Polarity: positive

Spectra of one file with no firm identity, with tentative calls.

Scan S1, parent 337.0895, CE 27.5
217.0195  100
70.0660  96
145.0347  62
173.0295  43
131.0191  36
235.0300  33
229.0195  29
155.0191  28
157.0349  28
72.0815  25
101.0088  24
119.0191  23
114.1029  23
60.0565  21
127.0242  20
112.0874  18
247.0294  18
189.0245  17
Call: Small ions: 114.1029 C5H12N3+, 112.0874 C5H10N3+. No formula scored well. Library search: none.

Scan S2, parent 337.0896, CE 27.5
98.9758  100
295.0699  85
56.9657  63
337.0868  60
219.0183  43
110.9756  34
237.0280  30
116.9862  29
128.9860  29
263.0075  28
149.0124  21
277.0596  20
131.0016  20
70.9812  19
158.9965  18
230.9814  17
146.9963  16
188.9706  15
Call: Likely calcium adduct ion: CaC8H22N2O8Na+. (p = 0.64)

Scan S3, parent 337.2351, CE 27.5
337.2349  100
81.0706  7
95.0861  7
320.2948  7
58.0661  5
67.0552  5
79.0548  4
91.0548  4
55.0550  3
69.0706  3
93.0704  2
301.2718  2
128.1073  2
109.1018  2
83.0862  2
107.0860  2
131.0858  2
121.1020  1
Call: Small ions: 131.0858 C10H11+, 128.1073 C7H14NO+, 121.1020 C9H13+, 109.1018 C8H13+, 107.0860 C8H11+, 95.0861 C7H11+, 93.0704 C7H9+, 91.0548 C7H7+, 83.0862 C6H11+, 81.0706 C6H9+, 79.0548 C6H7+. Commonly read as 91.0548 (benzyl or tropylium), though other structures fit. No formula scored well. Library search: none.

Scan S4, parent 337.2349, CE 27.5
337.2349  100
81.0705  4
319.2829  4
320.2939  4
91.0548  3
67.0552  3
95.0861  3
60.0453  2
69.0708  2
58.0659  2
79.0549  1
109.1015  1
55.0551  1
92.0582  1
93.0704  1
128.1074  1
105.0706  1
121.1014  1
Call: Small ions: 128.1074 C7H14NO+, 121.1014 C9H13+, 109.1015 C8H13+, 105.0706 C8H9+, 95.0861 C7H11+, 93.0704 C7H9+, 91.0548 C7H7+, 81.0705 C6H9+. Commonly read as 91.0548 (benzyl or tropylium), though other structures fit. No formula scored well. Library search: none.

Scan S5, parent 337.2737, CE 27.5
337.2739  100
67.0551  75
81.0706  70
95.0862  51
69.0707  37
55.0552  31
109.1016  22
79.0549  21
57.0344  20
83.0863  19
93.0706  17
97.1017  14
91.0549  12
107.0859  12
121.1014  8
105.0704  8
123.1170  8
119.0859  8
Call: Likely the lipid MG 18:2 (C21H38O4, [M+H-H2O]+). (p = 0.70).
Peak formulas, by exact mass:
- 337.2739 = precursor
- 123.1170 = C9H15+
- 121.1014 = C9H13+
- 119.0859 = C9H11+
- 109.1016 = C8H13+
- 107.0859 = C8H11+
- 105.0704 = C8H9+
- 97.1017 = C7H13+
- 95.0862 = C7H11+
- 93.0706 = C7H9+
- 91.0549 = C7H7+
- 83.0863 = C6H11+
- 81.0706 = C6H9+
- 79.0549 = C6H7+
- 69.0707 = C5H9+
- 67.0551 = C5H7+
- 57.0344 = C3H5O+
- 55.0552 = C4H7+

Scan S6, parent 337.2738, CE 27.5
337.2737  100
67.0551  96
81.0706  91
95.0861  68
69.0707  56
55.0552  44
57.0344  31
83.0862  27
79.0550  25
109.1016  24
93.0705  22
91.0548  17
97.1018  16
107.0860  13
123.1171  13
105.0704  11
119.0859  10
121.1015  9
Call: Likely the lipid MG 18:2 (C21H38O4, [M+H-H2O]+). (p = 0.70).
Peak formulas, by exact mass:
- 337.2737 = precursor
- 123.1171 = C9H15+
- 121.1015 = C9H13+
- 119.0859 = C9H11+
- 109.1016 = C8H13+
- 107.0860 = C8H11+
- 105.0704 = C8H9+
- 97.1018 = C7H13+
- 95.0861 = C7H11+
- 93.0705 = C7H9+
- 91.0548 = C7H7+
- 83.0862 = C6H11+
- 81.0706 = C6H9+
- 79.0550 = C6H7+
- 69.0707 = C5H9+
- 67.0551 = C5H7+
- 57.0344 = C3H5O+
- 55.0552 = C4H7+

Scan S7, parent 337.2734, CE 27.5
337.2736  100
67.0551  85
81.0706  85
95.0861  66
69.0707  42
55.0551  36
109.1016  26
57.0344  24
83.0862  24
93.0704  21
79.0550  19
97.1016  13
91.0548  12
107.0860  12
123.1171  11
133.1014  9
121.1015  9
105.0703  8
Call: Likely the lipid MG 18:2 (C21H38O4, [M+H-H2O]+). (p = 0.70).
Peak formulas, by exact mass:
- 337.2736 = precursor
- 133.1014 = C10H13+
- 123.1171 = C9H15+
- 121.1015 = C9H13+
- 109.1016 = C8H13+
- 107.0860 = C8H11+
- 105.0703 = C8H9+
- 97.1016 = C7H13+
- 95.0861 = C7H11+
- 93.0704 = C7H9+
- 91.0548 = C7H7+
- 83.0862 = C6H11+
- 81.0706 = C6H9+
- 79.0550 = C6H7+
- 69.0707 = C5H9+
- 67.0551 = C5H7+
- 57.0344 = C3H5O+
- 55.0551 = C4H7+

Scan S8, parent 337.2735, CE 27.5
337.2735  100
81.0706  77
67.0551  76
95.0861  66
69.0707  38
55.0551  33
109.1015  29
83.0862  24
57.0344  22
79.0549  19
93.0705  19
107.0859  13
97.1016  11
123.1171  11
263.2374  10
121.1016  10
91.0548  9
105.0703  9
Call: Likely the lipid MG 18:2 (C21H38O4, [M+H-H2O]+). (p = 0.70).
Peak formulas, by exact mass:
- 337.2735 = precursor
- 263.2374 = C18H31O+ loss of C3H6O2
- 123.1171 = C9H15+
- 121.1016 = C9H13+
- 109.1015 = C8H13+
- 107.0859 = C8H11+
- 105.0703 = C8H9+
- 97.1016 = C7H13+
- 95.0861 = C7H11+
- 93.0705 = C7H9+
- 91.0548 = C7H7+
- 83.0862 = C6H11+
- 81.0706 = C6H9+
- 79.0549 = C6H7+
- 69.0707 = C5H9+
- 67.0551 = C5H7+
- 57.0344 = C3H5O+
- 55.0551 = C4H7+
